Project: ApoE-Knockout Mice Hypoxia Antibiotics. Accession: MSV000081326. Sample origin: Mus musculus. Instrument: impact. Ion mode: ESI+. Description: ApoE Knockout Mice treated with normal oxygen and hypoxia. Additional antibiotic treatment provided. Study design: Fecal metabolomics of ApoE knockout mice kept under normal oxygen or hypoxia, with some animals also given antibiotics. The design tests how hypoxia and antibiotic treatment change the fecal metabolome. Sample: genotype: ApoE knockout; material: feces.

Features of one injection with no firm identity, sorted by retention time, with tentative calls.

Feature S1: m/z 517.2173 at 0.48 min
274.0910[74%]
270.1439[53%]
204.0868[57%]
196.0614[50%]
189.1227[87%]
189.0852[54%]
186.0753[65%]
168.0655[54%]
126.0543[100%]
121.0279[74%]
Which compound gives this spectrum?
No confident formula. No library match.

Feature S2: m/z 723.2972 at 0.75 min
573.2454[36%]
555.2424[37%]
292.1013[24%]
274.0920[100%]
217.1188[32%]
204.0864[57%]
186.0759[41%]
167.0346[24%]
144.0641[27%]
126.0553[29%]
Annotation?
Fragments with one fitting formula: 126.0553 C6H8NO2+. No confident formula. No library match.

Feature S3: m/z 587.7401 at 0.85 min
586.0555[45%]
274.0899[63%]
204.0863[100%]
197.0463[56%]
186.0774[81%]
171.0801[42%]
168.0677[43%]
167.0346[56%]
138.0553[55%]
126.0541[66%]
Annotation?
Fragments with one fitting formula: 138.0553 C7H8NO2+. No confident formula. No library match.

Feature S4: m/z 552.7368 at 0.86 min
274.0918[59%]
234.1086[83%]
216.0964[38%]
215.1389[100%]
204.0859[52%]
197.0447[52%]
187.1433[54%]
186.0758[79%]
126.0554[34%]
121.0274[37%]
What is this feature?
Fragments with one fitting formula: 126.0554 C6H8NO2+. No confident formula. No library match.

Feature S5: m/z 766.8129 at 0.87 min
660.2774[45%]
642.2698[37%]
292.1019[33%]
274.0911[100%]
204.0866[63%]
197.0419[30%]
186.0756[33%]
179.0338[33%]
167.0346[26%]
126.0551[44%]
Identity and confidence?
Fragments with one fitting formula: 126.0551 C6H8NO2+. No confident formula. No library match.

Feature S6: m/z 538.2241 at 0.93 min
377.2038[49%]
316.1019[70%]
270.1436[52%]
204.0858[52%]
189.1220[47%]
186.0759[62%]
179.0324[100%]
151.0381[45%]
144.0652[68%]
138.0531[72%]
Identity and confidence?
Fragments with one fitting formula: 144.0652 C6H10NO3+. No confident formula. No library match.

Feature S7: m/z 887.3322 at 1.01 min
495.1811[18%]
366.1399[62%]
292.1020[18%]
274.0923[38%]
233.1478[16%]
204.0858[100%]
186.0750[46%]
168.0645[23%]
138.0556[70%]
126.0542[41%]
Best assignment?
Fragments with one fitting formula: 138.0556 C7H8NO2+. No confident formula. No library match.

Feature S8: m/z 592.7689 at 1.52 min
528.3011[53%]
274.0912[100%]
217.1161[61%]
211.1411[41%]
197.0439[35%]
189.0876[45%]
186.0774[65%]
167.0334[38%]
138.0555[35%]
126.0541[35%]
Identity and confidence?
Fragments with one fitting formula: 138.0555 C7H8NO2+. No confident formula. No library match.
